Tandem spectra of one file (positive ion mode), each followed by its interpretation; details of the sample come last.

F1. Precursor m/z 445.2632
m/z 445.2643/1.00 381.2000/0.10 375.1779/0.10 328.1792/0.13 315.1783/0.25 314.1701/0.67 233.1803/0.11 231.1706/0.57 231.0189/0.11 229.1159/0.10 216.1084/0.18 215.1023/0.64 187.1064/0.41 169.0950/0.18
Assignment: Tentative composition C20H37N4O7+. A better scan would help confirm this. It comes off at 2.9 min.
Candidates for C20H36N4O7 [M+H]+, with the chance of each: COC(=O)C(NC(=O)C(NC(=O)C(NC(=O)C(N)CC(=O)O)C(C)C)C(C)C)C(C)C (in silico) (0.04); CC(C)CC(NC(=O)C(NC(=O)C(NC(=O)C(N)CC(=O)O)C(C)C)C(C)C)C(=O)O (in silico) (0.03); CCC(C)C(NC(=O)C(NC(=O)C(NC(=O)C(N)CC(=O)O)C(C)C)C(C)C)C(=O)O (in silico) (0.03); something else (0.90)
Peak assignments: m/z 187.1064 C8H15N2O3+; m/z 215.1023 C9H15N2O4+; m/z 231.1706 C11H23N2O3+; m/z 314.1701 C14H24N3O5+; m/z 328.1792 C19H24N2O3+•; m/z 381.2000 C19H29N2O6+ loss of CH8N2O; m/z 445.2643 precursor

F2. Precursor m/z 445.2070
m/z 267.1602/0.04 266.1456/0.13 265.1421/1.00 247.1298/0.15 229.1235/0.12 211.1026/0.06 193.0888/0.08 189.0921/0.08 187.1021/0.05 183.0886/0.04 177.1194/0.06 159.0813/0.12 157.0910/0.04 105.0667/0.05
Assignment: [M+H]+ of C21H32O10; a weak lead is dihydrophaseic acid 4-O-glucoside, CC(C=CC1(O)C2(C)COC1(C)CC(OC1OC(CO)C(O)C(O)C1O)C2)=CC(=O)O or something close to it. It comes off at 2.7 min.
Candidates for C21H32O10 [M+H]+, with the chance of each: dihydrophaseic acid 4-O-glucoside, CC(C=CC1(O)C2(C)COC1(C)CC(OC1OC(CO)C(O)C(O)C1O)C2)=CC(=O)O (0.45); something else (0.55)
Peak assignments: m/z 159.0813 C11H11O+; m/z 189.0921 C12H13O2+; m/z 229.1235 C15H17O2+; m/z 265.1421 C15H21O4+; m/z 267.1602 C15H23O4+

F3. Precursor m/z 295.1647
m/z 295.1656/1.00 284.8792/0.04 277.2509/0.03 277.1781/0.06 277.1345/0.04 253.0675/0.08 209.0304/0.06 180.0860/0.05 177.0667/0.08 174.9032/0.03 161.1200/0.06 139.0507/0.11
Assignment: Tentative composition C15H23N2O4+. A better scan would help confirm this. It comes off at 3.2 min.

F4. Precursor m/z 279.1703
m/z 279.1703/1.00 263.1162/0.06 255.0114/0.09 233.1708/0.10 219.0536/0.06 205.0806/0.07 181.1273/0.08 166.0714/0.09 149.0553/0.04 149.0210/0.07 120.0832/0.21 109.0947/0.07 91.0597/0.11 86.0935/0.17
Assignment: Tentative composition C15H23N2O3+. It comes off at 2.7 min.

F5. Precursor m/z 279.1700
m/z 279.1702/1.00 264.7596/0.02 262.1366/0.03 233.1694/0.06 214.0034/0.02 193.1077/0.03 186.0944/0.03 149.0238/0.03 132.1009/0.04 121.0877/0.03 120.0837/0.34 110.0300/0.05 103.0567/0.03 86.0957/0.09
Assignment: Ion formula C15H23N2O3+; adduct and structure open. A better scan would help confirm this. It comes off at 2.8 min.

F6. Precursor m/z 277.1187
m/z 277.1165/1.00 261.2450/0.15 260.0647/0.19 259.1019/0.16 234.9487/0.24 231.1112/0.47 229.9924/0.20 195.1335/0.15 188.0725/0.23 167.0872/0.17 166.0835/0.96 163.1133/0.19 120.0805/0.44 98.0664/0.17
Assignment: Tentative composition C14H17N2O4+. Some main peaks are unassigned, so the spectrum may be mixed. It comes off at 2.8 min.

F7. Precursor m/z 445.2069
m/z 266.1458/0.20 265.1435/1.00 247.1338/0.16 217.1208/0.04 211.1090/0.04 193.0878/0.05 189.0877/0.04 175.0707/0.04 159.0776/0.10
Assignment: Ion C21H33O10+, likely [M+H]+ of C21H32O10; structure open. A better scan would help confirm this. It comes off at 2.7 min.
Candidates for C21H32O10 [M+H]+, with the chance of each: dihydrophaseic acid 4-O-glucoside, CC(C=CC1(O)C2(C)COC1(C)CC(OC1OC(CO)C(O)C(O)C1O)C2)=CC(=O)O (0.24); something else (0.76)
Peak assignments: m/z 217.1208 C14H17O2+; m/z 247.1338 C15H19O3+; m/z 265.1435 C15H21O4+

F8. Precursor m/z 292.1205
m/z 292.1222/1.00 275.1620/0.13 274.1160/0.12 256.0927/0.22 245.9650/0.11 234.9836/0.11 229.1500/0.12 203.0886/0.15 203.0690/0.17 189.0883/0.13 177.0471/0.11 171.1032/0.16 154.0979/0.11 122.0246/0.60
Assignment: Tentative composition C12H22NO5S+. A better scan would help confirm this. It comes off at 3.0 min.

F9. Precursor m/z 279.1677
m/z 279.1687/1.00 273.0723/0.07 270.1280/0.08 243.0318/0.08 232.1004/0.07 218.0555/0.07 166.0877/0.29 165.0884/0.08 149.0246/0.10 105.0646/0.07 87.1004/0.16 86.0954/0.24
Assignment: Ion formula C15H23N2O3+; adduct and structure open. A better scan would help confirm this. It comes off at 2.7 min.

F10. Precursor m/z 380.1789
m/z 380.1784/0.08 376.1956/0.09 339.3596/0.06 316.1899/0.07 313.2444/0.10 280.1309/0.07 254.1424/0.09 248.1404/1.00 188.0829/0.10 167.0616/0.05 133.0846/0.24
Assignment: Tentative composition C18H26N3O6+. A better scan would help confirm this. It comes off at 3.2 min.
Candidates for C18H25N3O6 [M+H]+, with the chance of each: CCCCCC(=O)Cc1cnc2ccn(C3OC(CO)C(O)C3O)c(=O)n12 (0.28); something else (0.72)

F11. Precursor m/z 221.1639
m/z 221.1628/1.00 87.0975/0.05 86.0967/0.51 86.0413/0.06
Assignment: [M+H]+ of C13H20N2O; a weak lead is prilocaine, CCCNC(C)C(=O)Nc1ccccc1C or something close to it. It comes off at 2.6 min.
Candidates for C13H20N2O [M+H]+, with the chance of each: prilocaine, CCCNC(C)C(=O)Nc1ccccc1C (0.38); something else (0.62)
Peak assignments: m/z 86.0967 C5H12N+; m/z 221.1628 precursor

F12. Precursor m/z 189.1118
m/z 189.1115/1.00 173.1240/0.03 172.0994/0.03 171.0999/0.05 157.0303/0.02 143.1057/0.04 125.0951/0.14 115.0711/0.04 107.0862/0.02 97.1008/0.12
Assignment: Tentatively Azelaic acid, O=C(O)CCCCCCCC(=O)O (C9H16O4, [M+H]+). Likely class: Fatty Acyls. It comes off at 3.3 min.
Candidates for C9H16O4 [M+H]+, with the chance of each: Azelaic acid, O=C(O)CCCCCCCC(=O)O (0.66); something else (0.34)
Peak assignments: m/z 97.1008 C7H13+ loss of C2H4O4; m/z 107.0862 C8H11+ loss of CH6O4; m/z 125.0951 C8H13O+ loss of CH2O2 + H2O; m/z 143.1057 C8H15O2+ loss of CH2O2; m/z 189.1115 precursor

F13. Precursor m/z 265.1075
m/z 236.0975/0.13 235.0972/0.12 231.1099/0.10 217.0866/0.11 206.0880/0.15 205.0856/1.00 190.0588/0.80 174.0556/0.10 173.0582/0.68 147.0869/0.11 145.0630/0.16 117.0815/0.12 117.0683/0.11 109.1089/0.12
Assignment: Tentative composition C14H17O5+. A better scan would help confirm this. It comes off at 3.2 min.
Peak assignments: m/z 173.0582 C11H9O2+ loss of C3H8O3; m/z 205.0856 C12H13O3+ loss of C2H4O2; m/z 217.0866 C13H13O3+ loss of CH4O2; m/z 235.0972 C13H15O4+ loss of CH2O

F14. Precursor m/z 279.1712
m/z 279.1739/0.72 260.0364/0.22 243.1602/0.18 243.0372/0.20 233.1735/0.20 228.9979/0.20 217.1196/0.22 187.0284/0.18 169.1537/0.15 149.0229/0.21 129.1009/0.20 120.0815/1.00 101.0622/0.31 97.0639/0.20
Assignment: Tentative composition C15H23N2O3+. A better scan would help confirm this. It comes off at 2.6 min.

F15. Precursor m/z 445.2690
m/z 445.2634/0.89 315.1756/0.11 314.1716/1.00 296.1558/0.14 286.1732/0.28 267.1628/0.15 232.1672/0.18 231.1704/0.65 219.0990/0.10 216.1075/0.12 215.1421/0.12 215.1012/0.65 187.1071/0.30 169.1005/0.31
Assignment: Tentative composition C20H37N4O7+. A better scan would help confirm this. It comes off at 2.9 min.
Candidates for C20H36N4O7 [M+H]+, with the chance of each: COC(=O)C(NC(=O)C(NC(=O)C(NC(=O)C(N)CC(=O)O)C(C)C)C(C)C)C(C)C (in silico) (0.04); CC(C)CC(NC(=O)C(NC(=O)C(NC(=O)C(N)CC(=O)O)C(C)C)C(C)C)C(=O)O (in silico) (0.03); CCC(C)C(NC(=O)C(NC(=O)C(NC(=O)C(N)CC(=O)O)C(C)C)C(C)C)C(=O)O (in silico) (0.03); something else (0.90)
Peak assignments: m/z 169.1005 C13H13+; m/z 187.1071 C8H15N2O3+; m/z 215.1012 C9H15N2O4+; m/z 215.1421 C15H19O+; m/z 219.0990 C8H15N2O5+; m/z 231.1704 C11H23N2O3+; m/z 267.1628 C18H21NO+•; m/z 314.1716 C14H24N3O5+; m/z 445.2634 precursor

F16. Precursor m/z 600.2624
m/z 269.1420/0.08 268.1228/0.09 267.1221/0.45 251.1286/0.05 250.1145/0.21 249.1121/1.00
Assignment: [M+NH4]+ of C28H38O13; a weak lead is Lyoniresinol 9'-glucoside, COc1cc(C2c3c(cc(OC)c(O)c3OC)CC(CO)C2COC2OC(CO)C(O)C(O)C2O)cc(OC)c1O or something close to it. Likely class: Lignan glycosides. It comes off at 2.9 min.
Candidates for C28H38O13 [M+NH4]+, with the chance of each: Lyoniresinol 9'-glucoside, COc1cc(C2c3c(cc(OC)c(O)c3OC)CC(CO)C2COC2OC(CO)C(O)C(O)C2O)cc(OC)c1O (0.55); Lyoniresinol 9-glucoside, COc1cc(C2c3c(cc(OC)c(O)c3OC)CC(COC3OC(CO)C(O)C(O)C3O)C2CO)cc(OC)c1O (0.17); something else (0.28)
Peak assignments: m/z 249.1121 C14H17O4+; m/z 251.1286 C14H19O4+; m/z 267.1221 C14H19O5+

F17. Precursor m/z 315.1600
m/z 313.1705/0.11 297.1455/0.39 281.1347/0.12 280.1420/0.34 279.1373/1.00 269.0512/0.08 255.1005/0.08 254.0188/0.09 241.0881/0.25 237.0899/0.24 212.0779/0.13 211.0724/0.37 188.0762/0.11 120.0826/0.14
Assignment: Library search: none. No confident formula. Losses from the precursor: 2 H2O to 279.1373. It comes off at 2.9 min.

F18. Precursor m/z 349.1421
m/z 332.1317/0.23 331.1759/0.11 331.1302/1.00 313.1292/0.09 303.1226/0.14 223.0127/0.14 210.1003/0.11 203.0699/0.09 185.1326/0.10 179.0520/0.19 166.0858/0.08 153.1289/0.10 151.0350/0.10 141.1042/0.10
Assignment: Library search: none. Formula candidates: C14H25N2O6S+ 0.16. Losses from the precursor: H2O to 331.1302. It comes off at 3.0 min.

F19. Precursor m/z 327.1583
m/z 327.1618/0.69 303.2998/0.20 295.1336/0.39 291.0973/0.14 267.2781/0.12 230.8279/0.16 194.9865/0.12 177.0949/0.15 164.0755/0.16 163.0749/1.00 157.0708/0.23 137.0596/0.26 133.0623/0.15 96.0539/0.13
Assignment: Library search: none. No confident formula. Losses from the precursor: CH4O to 295.1336. It comes off at 3.1 min.

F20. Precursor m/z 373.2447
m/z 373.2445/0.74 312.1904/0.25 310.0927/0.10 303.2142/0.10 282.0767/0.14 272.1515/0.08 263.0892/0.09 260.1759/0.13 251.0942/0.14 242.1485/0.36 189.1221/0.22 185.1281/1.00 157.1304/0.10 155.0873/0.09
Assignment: Tentative composition C17H33N4O5+. It comes off at 3.0 min.
Candidates for C17H32N4O5 [M+H]+, with the chance of each: CCC(C)C(NC(=O)C(C)N)C(=O)NC(C)C(=O)NC(C(=O)O)C(C)C (0.08); CC(C)CC(NC(=O)CNC(=O)C(CC(C)C)NC(=O)C(C)N)C(=O)O (in silico) (0.03); something else (0.89)
Peak assignments: m/z 185.1281 C9H17N2O2+; m/z 189.1221 C8H17N2O3+; m/z 242.1485 C11H20N3O3+; m/z 260.1759 C15H22N3O+; m/z 312.1904 C15H26N3O4+ loss of C2H7NO; m/z 373.2445 precursor

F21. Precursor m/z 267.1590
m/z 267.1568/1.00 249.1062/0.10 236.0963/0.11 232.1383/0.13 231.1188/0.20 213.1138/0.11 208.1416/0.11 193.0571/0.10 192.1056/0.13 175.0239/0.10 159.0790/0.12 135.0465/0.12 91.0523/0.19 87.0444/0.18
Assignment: Tentative composition C15H23O4+. A better scan would help confirm this. Some main peaks are unassigned, so the spectrum may be mixed. It comes off at 2.8 min.

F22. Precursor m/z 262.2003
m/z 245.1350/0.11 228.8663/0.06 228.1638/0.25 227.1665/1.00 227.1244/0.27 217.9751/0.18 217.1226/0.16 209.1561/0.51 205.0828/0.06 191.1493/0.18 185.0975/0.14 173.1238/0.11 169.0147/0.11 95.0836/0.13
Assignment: Ion formula C13H28NO4+; adduct and structure open. A better scan would help confirm this. Some main peaks are unassigned, so the spectrum may be mixed. It comes off at 3.1 min.

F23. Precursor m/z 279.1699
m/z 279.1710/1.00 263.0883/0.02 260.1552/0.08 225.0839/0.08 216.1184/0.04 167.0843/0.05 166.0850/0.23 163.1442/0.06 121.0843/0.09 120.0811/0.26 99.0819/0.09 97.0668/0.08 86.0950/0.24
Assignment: Ion formula C15H23N2O3+; adduct and structure open. A better scan would help confirm this. It comes off at 2.8 min.

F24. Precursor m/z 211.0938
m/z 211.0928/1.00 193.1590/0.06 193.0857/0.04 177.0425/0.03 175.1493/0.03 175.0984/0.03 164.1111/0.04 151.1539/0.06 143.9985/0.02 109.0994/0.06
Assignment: Ion formula C9H16NaO4+; adduct and structure open. A better scan would help confirm this. It comes off at 3.3 min.

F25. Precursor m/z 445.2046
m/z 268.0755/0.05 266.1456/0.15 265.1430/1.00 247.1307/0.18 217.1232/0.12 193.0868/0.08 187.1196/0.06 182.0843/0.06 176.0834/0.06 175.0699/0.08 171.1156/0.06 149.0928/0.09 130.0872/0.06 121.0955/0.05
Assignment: Ion C21H33O10+, likely [M+H]+ of C21H32O10; structure open. It comes off at 2.7 min.
Candidates for C21H32O10 [M+H]+, with the chance of each: dihydrophaseic acid 4-O-glucoside, CC(C=CC1(O)C2(C)COC1(C)CC(OC1OC(CO)C(O)C(O)C1O)C2)=CC(=O)O (0.34); something else (0.66)
Peak assignments: m/z 171.1156 C13H15+; m/z 193.0868 C11H13O3+; m/z 217.1232 C14H17O2+; m/z 247.1307 C15H19O3+; m/z 265.1430 C15H21O4+

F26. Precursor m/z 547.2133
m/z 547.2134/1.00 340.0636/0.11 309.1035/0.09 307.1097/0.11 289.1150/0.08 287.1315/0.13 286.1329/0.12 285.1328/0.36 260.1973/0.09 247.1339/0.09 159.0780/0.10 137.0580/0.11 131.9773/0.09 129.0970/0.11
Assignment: Tentative composition C26H36NaO11+. Another ion of the same compound would help confirm this. It comes off at 3.2 min.

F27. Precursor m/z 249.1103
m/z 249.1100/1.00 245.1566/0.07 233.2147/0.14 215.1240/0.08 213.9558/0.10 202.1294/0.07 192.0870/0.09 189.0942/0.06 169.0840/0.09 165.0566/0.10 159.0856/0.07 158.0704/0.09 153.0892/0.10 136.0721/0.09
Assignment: Tentative composition C14H17O4+. A better scan would help confirm this. It comes off at 3.1 min.

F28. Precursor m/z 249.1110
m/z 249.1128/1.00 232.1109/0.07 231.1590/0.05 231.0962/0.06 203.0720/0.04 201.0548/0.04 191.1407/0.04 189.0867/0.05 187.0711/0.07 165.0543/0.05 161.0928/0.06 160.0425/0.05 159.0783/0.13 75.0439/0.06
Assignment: Tentative composition C14H17O4+. A better scan would help confirm this. It comes off at 2.9 min.

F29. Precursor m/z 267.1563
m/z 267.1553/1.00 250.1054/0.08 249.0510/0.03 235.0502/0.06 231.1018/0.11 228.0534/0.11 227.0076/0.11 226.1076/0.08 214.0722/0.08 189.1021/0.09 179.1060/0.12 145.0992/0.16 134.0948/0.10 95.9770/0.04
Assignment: Tentative composition C13H24NaO4+. A better scan would help confirm this. It comes off at 2.8 min.

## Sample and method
Organism or sample type: Homo sapiens
Instrument: maXis
Preparation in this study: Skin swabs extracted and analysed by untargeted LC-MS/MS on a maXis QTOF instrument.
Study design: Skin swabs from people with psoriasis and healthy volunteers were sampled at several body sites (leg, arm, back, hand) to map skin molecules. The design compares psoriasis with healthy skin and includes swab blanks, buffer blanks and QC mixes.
Material: skin swab
Clinical group: psoriasis
Project: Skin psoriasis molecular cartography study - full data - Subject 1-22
Keywords: Skin, Psoriasis
